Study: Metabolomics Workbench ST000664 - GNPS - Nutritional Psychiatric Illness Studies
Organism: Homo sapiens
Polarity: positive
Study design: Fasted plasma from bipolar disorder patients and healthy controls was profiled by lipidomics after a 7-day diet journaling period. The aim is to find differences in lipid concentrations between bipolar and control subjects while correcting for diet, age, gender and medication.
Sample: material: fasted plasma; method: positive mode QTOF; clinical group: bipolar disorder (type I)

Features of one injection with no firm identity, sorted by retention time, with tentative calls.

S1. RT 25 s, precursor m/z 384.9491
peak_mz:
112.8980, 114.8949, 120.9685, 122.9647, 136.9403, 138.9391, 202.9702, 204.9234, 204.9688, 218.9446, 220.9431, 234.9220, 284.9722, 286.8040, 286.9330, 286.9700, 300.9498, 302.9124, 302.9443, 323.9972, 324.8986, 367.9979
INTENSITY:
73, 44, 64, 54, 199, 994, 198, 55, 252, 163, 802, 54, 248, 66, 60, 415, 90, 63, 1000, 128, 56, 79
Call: Likely inorganic or metal-containing ion.

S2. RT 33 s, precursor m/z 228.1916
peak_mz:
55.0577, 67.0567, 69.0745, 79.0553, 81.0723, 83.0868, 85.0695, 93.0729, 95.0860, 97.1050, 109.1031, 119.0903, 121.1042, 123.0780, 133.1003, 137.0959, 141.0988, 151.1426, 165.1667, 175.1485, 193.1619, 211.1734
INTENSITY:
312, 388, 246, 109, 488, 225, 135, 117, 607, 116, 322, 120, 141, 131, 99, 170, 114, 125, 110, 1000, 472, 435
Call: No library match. Formula: undetermined.

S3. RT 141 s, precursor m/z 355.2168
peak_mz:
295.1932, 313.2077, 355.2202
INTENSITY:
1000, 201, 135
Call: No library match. Candidate ion formulas, none certain: C22H28FN2O+ (score 0.27, explains 75%). Mass differences fit C2H2O to 313.2077.

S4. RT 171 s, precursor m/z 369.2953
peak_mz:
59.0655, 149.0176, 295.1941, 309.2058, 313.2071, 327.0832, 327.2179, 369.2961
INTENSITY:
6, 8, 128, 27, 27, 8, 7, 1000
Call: Composition C20H42NaO4+; not identified further. This ion alone may not settle the call.

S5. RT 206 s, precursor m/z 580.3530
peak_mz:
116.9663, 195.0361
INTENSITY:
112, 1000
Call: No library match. Candidate ion formulas, none certain: C28H56NO7P2+ (score 0.19, explains 84%).

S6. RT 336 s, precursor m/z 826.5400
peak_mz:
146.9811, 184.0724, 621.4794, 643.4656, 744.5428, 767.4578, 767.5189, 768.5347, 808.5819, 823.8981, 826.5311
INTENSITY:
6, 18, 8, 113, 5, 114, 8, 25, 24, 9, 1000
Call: Composition C46H78NNaO8P+; not identified further. Class: Glycerophospholipids.
Peak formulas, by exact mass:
826.5311 = precursor
146.9811 = C2H5NaO4P+

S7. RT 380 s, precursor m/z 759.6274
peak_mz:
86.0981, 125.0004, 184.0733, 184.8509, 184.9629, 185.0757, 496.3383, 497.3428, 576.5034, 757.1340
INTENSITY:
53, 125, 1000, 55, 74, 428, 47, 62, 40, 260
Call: Probably SM 38:2;O2, C43H85N2O6P, as [M+H]+. What was isolated is the M+2 isotope of that ion.

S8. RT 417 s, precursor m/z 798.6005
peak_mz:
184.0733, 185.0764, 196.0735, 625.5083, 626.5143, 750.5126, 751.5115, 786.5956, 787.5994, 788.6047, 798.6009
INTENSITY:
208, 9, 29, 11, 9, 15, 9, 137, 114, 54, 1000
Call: Composition C45H85NO8P+; not identified further.

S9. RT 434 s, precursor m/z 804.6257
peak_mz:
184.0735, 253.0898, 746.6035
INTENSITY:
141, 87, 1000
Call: Tentative composition C48H87NO6P+. This ion alone may not settle the call.
Peak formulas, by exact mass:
746.6035 = C46H83O5P+•
184.0735 = C5H15NO4P+

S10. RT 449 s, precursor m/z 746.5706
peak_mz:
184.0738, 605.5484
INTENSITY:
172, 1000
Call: Tentative composition C41H81NO8P+. Class: Glycerophospholipids.
Peak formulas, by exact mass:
605.5484 = C39H73O4+ (loss of C2H8NO4P)
184.0738 = C5H15NO4P+

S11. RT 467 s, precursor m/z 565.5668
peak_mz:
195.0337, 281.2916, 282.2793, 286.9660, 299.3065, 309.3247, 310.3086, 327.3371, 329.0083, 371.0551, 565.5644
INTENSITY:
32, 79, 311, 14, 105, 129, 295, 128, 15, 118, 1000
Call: Tentative composition C36H73N2O2+. This spectrum alone may not be enough to confirm it.

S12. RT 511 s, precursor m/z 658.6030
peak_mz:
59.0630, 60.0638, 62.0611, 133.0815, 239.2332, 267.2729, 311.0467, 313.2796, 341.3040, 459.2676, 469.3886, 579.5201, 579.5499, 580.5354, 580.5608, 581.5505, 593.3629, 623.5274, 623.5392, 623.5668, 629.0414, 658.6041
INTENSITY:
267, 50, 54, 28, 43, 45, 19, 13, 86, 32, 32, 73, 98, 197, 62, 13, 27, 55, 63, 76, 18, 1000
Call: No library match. Formula: undetermined. Mass differences fit H2O + NH3 to 623.5668, C6H6 to 580.5608. Small ions: 62.0611 C2H8NO+.

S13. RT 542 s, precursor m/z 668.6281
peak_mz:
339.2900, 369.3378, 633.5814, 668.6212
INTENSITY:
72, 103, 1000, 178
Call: Tentative composition C43H83NNaO2+. This ion alone may not settle the call.

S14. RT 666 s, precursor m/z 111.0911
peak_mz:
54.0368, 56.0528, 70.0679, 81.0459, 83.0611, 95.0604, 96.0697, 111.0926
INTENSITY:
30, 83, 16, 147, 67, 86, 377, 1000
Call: Composition C6H11N2+; not identified further.

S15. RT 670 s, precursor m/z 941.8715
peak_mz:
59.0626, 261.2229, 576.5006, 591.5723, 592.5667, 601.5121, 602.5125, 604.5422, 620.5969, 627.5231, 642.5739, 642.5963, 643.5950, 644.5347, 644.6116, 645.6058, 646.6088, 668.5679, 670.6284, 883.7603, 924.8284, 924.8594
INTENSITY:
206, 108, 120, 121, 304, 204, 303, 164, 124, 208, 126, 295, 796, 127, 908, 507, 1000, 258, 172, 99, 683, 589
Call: Tentative composition C61H114NO5+. What was isolated is the M+1 isotope of that ion.

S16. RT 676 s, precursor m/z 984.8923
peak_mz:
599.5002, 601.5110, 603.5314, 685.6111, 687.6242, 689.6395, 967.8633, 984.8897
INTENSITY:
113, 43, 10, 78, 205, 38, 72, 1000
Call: Composition C63H118NO6+; not identified further. This scan alone may not settle the call.

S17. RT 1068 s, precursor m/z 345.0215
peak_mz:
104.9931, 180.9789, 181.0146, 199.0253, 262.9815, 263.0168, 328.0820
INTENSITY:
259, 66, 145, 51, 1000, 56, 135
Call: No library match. Candidate ion formulas, none certain: C10H10N4O8P+ (score 0.16, explains 78%).
